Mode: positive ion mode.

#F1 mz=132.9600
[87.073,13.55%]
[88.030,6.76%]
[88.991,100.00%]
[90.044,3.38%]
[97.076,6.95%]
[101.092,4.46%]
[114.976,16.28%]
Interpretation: Likely inorganic or metal-containing ion. A better scan would help confirm this. Retention time: 400 s.

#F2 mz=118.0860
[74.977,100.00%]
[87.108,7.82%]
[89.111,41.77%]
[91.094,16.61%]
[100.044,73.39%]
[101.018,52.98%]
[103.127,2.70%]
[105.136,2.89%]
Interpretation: Tentative composition C5H12NO2+. Some main peaks are unassigned, so the spectrum may be mixed. Retention time: 398 s.

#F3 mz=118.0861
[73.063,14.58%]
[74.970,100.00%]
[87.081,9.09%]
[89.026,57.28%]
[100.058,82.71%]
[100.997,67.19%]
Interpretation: Composition C5H12NO2+; not identified further. A better scan would help confirm this. Some main peaks are unassigned, so the spectrum may be mixed. Retention time: 396 s.

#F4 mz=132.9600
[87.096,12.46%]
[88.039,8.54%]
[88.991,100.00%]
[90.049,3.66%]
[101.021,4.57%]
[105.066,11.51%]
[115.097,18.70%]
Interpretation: Likely inorganic or metal-containing ion. A better scan would help confirm this. Retention time: 399 s.

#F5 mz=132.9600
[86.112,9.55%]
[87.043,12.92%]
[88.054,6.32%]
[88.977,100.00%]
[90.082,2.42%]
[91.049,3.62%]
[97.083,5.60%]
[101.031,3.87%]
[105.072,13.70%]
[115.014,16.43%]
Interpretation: Likely inorganic or metal-containing ion. A better scan would help confirm this. Retention time: 398 s.

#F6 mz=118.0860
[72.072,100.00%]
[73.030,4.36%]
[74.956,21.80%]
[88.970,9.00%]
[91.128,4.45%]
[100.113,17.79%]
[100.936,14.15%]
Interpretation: Tentative composition C5H12NO2+. Some main peaks are unassigned, so the spectrum may be mixed. Retention time: 399 s.

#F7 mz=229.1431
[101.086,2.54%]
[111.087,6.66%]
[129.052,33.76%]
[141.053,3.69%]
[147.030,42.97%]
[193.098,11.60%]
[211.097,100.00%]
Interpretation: Tentative composition C12H21O4+. A better scan would help confirm this. Some main peaks are unassigned, so the spectrum may be mixed. Retention time: 400 s.

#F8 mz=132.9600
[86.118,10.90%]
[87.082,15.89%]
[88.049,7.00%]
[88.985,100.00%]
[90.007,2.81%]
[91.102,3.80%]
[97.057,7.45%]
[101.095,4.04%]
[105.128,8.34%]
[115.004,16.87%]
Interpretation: Likely inorganic or metal-containing ion. A better scan would help confirm this. Retention time: 396 s.

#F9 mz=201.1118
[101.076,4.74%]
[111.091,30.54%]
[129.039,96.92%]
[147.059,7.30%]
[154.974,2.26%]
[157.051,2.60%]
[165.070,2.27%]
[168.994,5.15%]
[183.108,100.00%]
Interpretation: Tentative composition C10H17O4+. A better scan would help confirm this. Some main peaks are unassigned, so the spectrum may be mixed. Retention time: 400 s.

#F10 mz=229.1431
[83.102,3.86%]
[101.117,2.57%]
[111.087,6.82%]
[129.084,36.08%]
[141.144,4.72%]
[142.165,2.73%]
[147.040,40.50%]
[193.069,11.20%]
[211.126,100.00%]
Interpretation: Tentative composition C12H21O4+. A better scan would help confirm this. Some main peaks are unassigned, so the spectrum may be mixed. Retention time: 397 s.

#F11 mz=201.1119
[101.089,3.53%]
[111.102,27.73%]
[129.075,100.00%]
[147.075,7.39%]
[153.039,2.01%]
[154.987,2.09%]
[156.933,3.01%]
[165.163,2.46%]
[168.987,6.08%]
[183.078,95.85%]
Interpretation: Tentative composition C10H17O4+. A better scan would help confirm this. Some main peaks are unassigned, so the spectrum may be mixed. Retention time: 398 s.

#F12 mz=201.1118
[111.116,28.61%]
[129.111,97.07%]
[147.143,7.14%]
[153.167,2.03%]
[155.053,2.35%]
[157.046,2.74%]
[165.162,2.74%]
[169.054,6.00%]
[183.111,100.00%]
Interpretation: Tentative composition C10H17O4+. A better scan would help confirm this. Retention time: 397 s.

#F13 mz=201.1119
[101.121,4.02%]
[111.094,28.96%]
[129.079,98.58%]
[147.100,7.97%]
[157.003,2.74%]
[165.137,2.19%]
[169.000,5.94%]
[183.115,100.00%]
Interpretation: Tentative composition C10H17O4+. A better scan would help confirm this. Some main peaks are unassigned, so the spectrum may be mixed. Retention time: 399 s.

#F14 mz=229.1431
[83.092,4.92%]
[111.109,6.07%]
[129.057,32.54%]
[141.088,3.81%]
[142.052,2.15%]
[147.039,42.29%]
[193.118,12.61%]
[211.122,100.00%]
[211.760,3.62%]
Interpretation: Tentative composition C12H21O4+. A better scan would help confirm this. Some main peaks are unassigned, so the spectrum may be mixed. Retention time: 398 s.

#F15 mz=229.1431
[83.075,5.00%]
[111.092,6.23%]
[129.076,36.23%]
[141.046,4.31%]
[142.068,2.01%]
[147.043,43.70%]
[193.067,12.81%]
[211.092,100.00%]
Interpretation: Composition C12H21O4+; not identified further. A better scan would help confirm this. Some main peaks are unassigned, so the spectrum may be mixed. Retention time: 399 s.

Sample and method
Species: Homo sapiens
Instrument: LTQ Orbitrap Velos (Thermo Scientific)
Study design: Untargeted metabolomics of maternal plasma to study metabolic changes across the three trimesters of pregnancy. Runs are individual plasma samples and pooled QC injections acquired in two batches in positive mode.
Material: maternal plasma
Title: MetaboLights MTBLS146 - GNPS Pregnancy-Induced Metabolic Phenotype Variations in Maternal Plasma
